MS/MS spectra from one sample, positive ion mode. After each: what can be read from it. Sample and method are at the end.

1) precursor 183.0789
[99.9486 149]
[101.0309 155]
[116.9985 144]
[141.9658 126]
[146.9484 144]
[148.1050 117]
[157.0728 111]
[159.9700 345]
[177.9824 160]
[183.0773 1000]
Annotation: Likely inorganic or metal-containing ion. This scan alone may not settle the call. RT = 2.4 min

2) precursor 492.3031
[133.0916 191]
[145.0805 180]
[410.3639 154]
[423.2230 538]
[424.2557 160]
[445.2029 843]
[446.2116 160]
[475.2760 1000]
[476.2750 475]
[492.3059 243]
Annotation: Neutral losses: NH3 to 475.2760. RT = 2.4 min

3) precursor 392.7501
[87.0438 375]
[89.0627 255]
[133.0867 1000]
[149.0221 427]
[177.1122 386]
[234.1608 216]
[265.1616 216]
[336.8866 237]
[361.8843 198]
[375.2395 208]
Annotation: Fragments with one fitting formula: 87.0438 C4H7O2+. RT = 3.2 min

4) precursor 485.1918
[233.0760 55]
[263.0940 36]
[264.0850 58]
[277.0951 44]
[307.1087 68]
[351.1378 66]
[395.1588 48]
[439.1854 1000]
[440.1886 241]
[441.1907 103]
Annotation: Neutral losses: CH2O2 to 439.1854. Tentative formulas, best first: C25H29N2O8+ 0.51; C29H29N2O3S+ 0.08. If right, neutral C25H28N2O8, [M+H]+. RT = 2.4 min

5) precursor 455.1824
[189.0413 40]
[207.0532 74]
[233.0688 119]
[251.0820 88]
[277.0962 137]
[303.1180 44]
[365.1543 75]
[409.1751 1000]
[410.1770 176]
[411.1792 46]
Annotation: Likely metal adduct ion. RT = 2.5 min

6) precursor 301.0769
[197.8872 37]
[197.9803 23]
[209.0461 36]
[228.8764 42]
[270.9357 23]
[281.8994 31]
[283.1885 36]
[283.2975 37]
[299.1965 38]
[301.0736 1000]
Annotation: Best ion formula, uncertain: C18H15NaOP+. Another ion of the same compound would help confirm this. RT = 4.5 min

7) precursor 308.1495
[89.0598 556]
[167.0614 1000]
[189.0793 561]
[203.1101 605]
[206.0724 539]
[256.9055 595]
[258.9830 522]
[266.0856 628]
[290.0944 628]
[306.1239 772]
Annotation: Fragments with one fitting formula: 89.0598 C4H9O2+. RT = 2.8 min

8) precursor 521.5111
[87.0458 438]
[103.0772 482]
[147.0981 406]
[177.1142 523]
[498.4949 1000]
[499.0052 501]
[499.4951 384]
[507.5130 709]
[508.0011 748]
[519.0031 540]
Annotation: Fragments with one fitting formula: 103.0772 C5H11O2+, 87.0458 C4H7O2+. RT = 4.4 min

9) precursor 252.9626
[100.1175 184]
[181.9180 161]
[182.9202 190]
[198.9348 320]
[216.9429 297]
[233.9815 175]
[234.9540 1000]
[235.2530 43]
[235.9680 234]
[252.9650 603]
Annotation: Likely inorganic or metal-containing ion. RT = 4.2 min

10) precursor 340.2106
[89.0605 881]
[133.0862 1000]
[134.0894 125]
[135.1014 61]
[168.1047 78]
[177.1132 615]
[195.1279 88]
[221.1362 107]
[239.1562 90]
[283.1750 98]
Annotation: Fragments with one fitting formula: 135.1014 C6H15O3+, 89.0605 C4H9O2+. Tentative formulas, best first: C18H30NO5+ 0.45. RT = 3.1 min

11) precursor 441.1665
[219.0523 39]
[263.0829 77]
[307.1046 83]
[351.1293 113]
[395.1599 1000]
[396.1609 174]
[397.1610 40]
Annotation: Neutral losses: CH2O2 to 395.1599. Tentative formulas, best first: C23H25N2O7+ 0.71. If right, neutral C23H24N2O7, [M+H]+. RT = 2.2 min

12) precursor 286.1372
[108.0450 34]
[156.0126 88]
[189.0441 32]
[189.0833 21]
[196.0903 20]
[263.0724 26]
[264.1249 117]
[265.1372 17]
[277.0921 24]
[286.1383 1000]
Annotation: Unassigned. RT = 2.7 min

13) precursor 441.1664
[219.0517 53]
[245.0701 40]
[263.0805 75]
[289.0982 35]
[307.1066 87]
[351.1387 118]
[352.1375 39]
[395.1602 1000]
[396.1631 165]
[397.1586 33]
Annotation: Neutral losses: CH2O2 to 395.1602. Tentative formulas, best first: C20H29N2O7S+ 0.09. RT = 2.2 min

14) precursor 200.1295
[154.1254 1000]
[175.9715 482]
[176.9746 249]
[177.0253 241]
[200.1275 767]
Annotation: Neutral losses: CH2O2 to 154.1254. Ion formula C10H18NO3+; adduct and structure open. This scan alone may not settle the call. RT = 2.1 min

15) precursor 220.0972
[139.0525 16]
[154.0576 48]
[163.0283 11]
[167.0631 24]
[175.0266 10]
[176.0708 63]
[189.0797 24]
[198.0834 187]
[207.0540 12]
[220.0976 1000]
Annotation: Best ion formula, uncertain: C12H14NO3+. This scan alone may not settle the call. RT = 2.3 min

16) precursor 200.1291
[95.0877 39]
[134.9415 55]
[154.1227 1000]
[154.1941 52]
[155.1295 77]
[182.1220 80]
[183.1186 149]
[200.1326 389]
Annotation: Neutral losses: CH2O2 to 154.1227. Ion C10H18NO3+, likely [M+H]+ of C10H17NO3; structure open. This scan alone may not settle the call. RT = 2.1 min.
Possible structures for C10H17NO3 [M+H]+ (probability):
- 1-acetamido-4-methylcyclohexane-1-carboxylic acid, CC(=O)NC1(C(=O)O)CCC(C)CC1 0.13
- none of these 0.87

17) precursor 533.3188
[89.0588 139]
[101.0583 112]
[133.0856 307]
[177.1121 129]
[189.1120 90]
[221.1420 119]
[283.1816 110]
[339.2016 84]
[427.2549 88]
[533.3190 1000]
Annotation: Best ion formula, uncertain: C23H49O13+. This scan alone may not settle the call. RT = 2.7 min

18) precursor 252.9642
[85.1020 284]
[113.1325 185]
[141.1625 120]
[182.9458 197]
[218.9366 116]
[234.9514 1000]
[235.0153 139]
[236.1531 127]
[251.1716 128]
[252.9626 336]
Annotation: Likely inorganic or metal-containing ion. This scan alone may not settle the call. RT = 4.2 min

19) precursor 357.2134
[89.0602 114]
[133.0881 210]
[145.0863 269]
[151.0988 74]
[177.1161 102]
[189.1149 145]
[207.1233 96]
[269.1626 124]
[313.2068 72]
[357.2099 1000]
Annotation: Best ion formula, uncertain: C15H33O9+. This scan alone may not settle the call. RT = 2.1 min

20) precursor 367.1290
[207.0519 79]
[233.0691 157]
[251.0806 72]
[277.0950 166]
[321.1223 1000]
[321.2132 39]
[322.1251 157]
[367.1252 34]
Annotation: Neutral losses: CH2O2 to 321.1223. Tentative formulas, best first: C20H19N2O5+ 0.81. If right, neutral C20H18N2O5, [M+H]+. RT = 2.1 min

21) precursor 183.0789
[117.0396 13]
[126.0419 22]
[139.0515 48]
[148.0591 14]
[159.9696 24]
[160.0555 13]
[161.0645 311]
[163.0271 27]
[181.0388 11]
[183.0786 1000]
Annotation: Likely inorganic or metal-containing ion. This scan alone may not settle the call. RT = 2.3 min

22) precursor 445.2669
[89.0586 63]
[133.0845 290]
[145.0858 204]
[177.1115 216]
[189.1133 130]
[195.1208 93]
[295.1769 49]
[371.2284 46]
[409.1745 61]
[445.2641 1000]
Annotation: Best ion formula, uncertain: C19H41O11+. This scan alone may not settle the call. RT = 2.4 min.
Possible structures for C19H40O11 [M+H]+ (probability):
- OCCOCCOCCOCCOCCOCCOCCOCCOCCOCO 0.28
- COC(O)COCCOCCOCCOCCOCCOCCOCCOCCO 0.05
- OCCOCCOCCOCC(COCCOCCOCCO)OCCOCCO 0.04
- none of these 0.63

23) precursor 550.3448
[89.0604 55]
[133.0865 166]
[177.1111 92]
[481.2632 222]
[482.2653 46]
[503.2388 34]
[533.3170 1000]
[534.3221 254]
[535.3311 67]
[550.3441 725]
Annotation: Neutral losses: NH3 to 533.3170. Ion C23H52NO13+, likely [M+NH4]+ of C23H48O13; structure open. RT = 2.7 min.
Possible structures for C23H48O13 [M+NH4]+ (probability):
- OCCOCCOCCOCCOCCOCC(O)COCCOCCOCCOCCOCCO (in silico) 0.09
- OCCOCCOCCOCCOCCOCCOCC(O)COCCOCCOCCOCCO (in silico) 0.04
- none of these 0.87

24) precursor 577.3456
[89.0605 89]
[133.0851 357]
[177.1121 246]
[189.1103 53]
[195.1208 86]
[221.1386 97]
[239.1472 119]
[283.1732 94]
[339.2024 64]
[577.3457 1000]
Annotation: Best ion formula, uncertain: C25H53O14+. RT = 2.8 min.
Possible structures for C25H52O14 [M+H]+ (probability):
- COC(CO)OCCOCCOCCOCCOCCOCCOCCOCCOCCOCCOCCO 0.30
- COC(O)COCCOCCOCCOCCOCCOCCOCCOCCOCCOCCOCCO 0.15
- none of these 0.55

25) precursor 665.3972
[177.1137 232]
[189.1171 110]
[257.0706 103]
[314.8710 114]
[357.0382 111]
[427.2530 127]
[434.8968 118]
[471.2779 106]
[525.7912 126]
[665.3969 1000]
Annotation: Best ion formula, uncertain: C29H61O16+. Another ion of the same compound would help confirm this. RT = 2.9 min

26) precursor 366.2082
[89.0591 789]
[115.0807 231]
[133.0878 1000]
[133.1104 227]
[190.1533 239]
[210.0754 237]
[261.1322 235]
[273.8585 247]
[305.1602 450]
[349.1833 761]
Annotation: Neutral losses: NH3 to 349.1833. Fragments with one fitting formula: 89.0591 C4H9O2+. RT = 3.0 min

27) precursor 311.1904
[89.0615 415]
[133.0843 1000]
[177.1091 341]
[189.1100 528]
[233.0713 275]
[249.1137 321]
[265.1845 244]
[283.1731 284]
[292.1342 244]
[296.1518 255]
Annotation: Neutral losses: CH2O2 to 265.1845. Fragments with one fitting formula: 89.0615 C4H9O2+. RT = 2.9 min

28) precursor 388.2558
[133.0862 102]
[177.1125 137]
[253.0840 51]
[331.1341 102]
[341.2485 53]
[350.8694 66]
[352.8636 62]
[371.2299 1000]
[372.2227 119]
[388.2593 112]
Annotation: Neutral losses: NH3 to 371.2299. Best ion formula, uncertain: C16H38NO9+. Another ion of the same compound would help confirm this. RT = 2.5 min

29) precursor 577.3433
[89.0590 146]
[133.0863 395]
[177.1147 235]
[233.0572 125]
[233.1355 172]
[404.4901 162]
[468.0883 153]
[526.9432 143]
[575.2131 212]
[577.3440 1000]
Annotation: Best ion formula, uncertain: C25H53O14+. This scan alone may not settle the call. RT = 2.8 min

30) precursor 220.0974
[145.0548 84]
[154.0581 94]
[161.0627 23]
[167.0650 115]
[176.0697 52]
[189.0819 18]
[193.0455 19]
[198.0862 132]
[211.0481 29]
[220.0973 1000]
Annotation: Best ion formula, uncertain: C12H14NO3+. This scan alone may not settle the call. RT = 2.4 min

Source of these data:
Organism: Homo sapiens
Instrument: maXis
Study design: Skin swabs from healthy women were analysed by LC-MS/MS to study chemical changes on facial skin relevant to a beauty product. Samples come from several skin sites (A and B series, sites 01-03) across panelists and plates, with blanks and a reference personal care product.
Method: C18 reverse phase, ESI positive, maXis
Extract: ethanol-water 1:1
Material: facial skin swab
Clinical group: healthy
Dataset: Shiseido skin samples
Repository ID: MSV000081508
